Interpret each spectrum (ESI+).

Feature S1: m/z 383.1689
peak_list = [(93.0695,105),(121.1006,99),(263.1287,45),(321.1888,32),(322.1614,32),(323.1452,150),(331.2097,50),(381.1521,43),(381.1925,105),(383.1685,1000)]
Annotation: Tentative composition C17H28NaO8+. A better scan would help confirm this. Observed at 4.6 min.

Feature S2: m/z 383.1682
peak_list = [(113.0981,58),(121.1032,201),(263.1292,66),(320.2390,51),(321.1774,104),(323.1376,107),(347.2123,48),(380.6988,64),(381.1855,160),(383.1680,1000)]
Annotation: Tentative composition C17H28NaO8+. A better scan would help confirm this. Observed at 4.6 min.

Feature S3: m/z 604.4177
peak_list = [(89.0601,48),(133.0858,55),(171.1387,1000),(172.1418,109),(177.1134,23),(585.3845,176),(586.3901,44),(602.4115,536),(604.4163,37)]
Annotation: Small ions: 171.1387 C10H19O2+. Formula: undetermined. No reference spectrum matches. Observed at 5.0 min.

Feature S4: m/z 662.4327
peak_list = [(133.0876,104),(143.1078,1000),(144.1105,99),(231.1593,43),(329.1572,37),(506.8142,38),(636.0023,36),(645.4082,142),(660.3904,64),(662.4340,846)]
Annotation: Composition C30H64NO14+; not identified further. Observed at 4.4 min.

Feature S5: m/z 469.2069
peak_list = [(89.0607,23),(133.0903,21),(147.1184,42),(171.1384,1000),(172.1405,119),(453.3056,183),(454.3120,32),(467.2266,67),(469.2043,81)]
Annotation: Tentative composition C21H34NaO10+. A better scan would help confirm this. Observed at 4.9 min.
Peak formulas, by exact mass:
  469.2043 = C21H34NaO10+ precursor
  171.1384 = C10H19O2+

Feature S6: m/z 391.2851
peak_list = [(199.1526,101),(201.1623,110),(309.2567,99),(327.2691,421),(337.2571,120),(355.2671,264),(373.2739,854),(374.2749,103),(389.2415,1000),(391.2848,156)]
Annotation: Composition C24H39O4+; not identified further. A better scan would help confirm this. Observed at 4.9 min.

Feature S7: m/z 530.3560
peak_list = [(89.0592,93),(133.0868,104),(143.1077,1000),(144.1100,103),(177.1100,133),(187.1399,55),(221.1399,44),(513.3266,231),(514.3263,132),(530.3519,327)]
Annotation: Composition C24H52NO11+; not identified further. A better scan would help confirm this. Observed at 4.3 min.

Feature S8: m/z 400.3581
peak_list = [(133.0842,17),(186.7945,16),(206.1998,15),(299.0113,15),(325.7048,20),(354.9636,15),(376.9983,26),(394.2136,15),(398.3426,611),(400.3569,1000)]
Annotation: Composition C27H46NO+; not identified further. A better scan would help confirm this. Observed at 4.4 min.

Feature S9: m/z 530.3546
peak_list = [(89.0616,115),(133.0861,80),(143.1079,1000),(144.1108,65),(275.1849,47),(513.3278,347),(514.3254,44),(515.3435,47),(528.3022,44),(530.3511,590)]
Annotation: Tentative composition C24H52NO11+. A better scan would help confirm this. Observed at 4.3 min.

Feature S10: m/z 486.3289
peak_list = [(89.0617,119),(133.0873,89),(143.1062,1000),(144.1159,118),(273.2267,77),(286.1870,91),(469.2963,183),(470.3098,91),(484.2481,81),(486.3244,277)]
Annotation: Likely formula C22H44O10 ([M+NH4]+, ion C22H48NO10+). A better scan would help confirm this. Observed at 4.3 min.
Structure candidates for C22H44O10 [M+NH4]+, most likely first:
  CCCCCC(=O)OCCOCCOCCOCCOCCOCCOCCOCCO: 41%
  other: 59%
Peak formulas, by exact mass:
  486.3244 = C22H48NO10+ precursor
  143.1062 = C8H15O2+

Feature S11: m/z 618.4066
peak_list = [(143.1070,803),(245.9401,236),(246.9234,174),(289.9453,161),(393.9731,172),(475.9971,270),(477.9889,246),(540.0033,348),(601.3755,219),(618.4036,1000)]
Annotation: Likely formula C28H56O13 ([M+NH4]+, ion C28H60NO13+). Some main peaks are unassigned, so the spectrum may be mixed. Observed at 4.4 min.

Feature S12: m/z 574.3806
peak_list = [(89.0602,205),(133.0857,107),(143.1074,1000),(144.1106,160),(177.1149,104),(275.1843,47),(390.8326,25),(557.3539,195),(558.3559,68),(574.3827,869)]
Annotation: Composition C26H56NO12+; not identified further. A better scan would help confirm this. Observed at 4.3 min.

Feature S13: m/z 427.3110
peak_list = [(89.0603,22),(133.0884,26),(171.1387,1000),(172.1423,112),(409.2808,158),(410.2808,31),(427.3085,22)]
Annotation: Small ions: 171.1387 C10H19O2+. Ranked ion formulas (unconfirmed): C22H43N4O2S+, score 0.09. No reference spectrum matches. Observed at 4.9 min.

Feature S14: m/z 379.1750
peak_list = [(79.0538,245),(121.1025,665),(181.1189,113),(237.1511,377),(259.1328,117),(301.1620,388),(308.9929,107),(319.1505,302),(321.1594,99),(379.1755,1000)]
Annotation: Tentative composition C20H27O7+. A better scan would help confirm this. Observed at 4.6 min.

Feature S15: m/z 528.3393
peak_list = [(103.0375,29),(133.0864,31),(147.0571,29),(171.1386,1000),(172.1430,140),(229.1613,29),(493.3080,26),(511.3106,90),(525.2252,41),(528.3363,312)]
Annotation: Tentative composition C24H50NO11+. A better scan would help confirm this. Observed at 5.0 min.
Peak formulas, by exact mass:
  528.3363 = C24H50NO11+ precursor
  511.3106 = C24H47O11+
  171.1386 = C10H19O2+

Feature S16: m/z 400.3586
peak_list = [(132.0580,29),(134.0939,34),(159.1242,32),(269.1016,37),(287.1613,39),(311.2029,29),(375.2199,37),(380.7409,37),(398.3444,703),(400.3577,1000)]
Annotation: Composition C27H46NO+; not identified further. A better scan would help confirm this. Observed at 4.4 min.

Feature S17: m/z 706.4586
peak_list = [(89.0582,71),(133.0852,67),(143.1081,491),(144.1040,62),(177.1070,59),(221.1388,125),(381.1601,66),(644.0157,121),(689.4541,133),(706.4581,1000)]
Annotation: Tentative composition C32H68NO15+. A better scan would help confirm this. Observed at 4.4 min.

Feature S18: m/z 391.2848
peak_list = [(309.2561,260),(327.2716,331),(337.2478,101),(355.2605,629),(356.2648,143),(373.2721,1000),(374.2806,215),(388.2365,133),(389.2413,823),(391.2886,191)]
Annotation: Composition C24H39O4+; not identified further. A better scan would help confirm this. Observed at 4.9 min.
Peak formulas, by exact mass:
  374.2806 = C24H38O3+•
  373.2721 = C24H37O3+
  355.2605 = C24H35O2+
  309.2561 = C23H33+

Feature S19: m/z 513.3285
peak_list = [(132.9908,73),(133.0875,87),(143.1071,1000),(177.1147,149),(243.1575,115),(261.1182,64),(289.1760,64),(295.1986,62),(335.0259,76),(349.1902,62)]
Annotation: Tentative composition C24H49O11+. A better scan would help confirm this. Observed at 4.3 min.
Peak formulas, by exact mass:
  243.1575 = C13H23O4+
  143.1071 = C8H15O2+

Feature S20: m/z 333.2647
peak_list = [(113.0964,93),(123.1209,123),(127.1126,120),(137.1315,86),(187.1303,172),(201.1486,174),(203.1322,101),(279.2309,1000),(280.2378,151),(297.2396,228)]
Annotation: Likely formula C18H36O5 ([M+H]+, ion C18H37O5+). A better scan would help confirm this. Observed at 4.7 min.
Peak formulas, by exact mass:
  279.2309 = C18H31O2+
  201.1486 = C11H21O3+
  137.1315 = C10H17+
  113.0964 = C7H13O+

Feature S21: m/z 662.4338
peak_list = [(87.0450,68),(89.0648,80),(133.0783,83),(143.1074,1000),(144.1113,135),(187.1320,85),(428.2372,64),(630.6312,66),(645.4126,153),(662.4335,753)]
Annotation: Composition C30H64NO14+; not identified further. A better scan would help confirm this. Observed at 4.4 min.
Peak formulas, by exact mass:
  662.4335 = C30H64NO14+ precursor
  187.1320 = C10H19O3+
  143.1074 = C8H15O2+

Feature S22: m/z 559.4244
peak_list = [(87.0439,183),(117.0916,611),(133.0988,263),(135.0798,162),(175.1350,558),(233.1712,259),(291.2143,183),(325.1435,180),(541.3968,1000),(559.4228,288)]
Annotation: Small ions: 117.0916 C6H13O2+, 87.0439 C4H7O2+. Formula: undetermined. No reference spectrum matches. Observed at 4.7 min.

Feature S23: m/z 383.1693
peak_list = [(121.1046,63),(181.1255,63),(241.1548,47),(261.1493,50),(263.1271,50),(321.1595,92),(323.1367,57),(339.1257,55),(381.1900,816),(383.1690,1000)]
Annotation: Tentative composition C17H28NaO8+. A better scan would help confirm this. Observed at 4.6 min.

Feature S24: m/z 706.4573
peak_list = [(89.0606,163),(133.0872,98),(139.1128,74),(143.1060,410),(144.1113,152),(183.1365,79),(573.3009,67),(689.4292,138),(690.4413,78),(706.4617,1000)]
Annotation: Tentative composition C32H68NO15+. A better scan would help confirm this. Observed at 4.4 min.

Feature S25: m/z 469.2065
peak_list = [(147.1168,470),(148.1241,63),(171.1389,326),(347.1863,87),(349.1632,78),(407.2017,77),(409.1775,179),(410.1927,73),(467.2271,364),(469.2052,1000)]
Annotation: Tentative composition C21H34NaO10+. A better scan would help confirm this. Observed at 4.9 min.

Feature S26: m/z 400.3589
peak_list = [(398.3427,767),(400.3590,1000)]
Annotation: Composition C27H46NO+; not identified further. A better scan would help confirm this. Observed at 4.5 min.

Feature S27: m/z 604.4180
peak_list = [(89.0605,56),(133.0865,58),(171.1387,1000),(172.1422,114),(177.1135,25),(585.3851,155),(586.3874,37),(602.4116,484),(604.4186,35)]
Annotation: Small ions: 89.0605 C4H9O2+. Formula: undetermined. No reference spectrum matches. Observed at 5.0 min.

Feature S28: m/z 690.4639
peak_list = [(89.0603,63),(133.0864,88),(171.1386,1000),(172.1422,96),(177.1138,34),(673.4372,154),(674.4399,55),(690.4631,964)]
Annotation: [M+NH4]+ of C32H64O14, probably CCCCCCCC(=O)OCCOCCOCCOCCOCCOCCOCCOCCOCCOCCOCCOCCO. Likely class: Fatty Acyls. Observed at 5.0 min.
Structure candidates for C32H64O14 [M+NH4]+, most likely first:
  CCCCCCCC(=O)OCCOCCOCCOCCOCCOCCOCCOCCOCCOCCOCCOCCO: 78%
  other: 22%
Peak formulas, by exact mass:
  690.4631 = C32H68NO14+ precursor
  673.4372 = C32H65O14+
  171.1386 = C10H19O2+
  89.0603 = C4H9O2+

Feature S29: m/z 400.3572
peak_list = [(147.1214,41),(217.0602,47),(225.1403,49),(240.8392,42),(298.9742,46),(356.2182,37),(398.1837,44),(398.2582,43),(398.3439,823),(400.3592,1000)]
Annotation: Composition C27H46NO+; not identified further. A better scan would help confirm this. Observed at 4.4 min.

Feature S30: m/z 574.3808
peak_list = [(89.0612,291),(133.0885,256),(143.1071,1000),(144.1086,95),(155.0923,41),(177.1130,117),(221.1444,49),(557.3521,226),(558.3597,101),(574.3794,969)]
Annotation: Composition C26H56NO12+; not identified further. A better scan would help confirm this. Observed at 4.3 min.
Peak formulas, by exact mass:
  574.3794 = C26H56NO12+ precursor
  557.3521 = C26H53O12+
  143.1071 = C8H15O2+

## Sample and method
Sample origin: Homo sapiens
Mass spectrometer: maXis impact HD
Extract: 90% ethanol-water
Method: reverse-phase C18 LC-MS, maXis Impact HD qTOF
Material: stool (fecal swab)
Project: American Gut Phase 1 - Metabolomics
Accession: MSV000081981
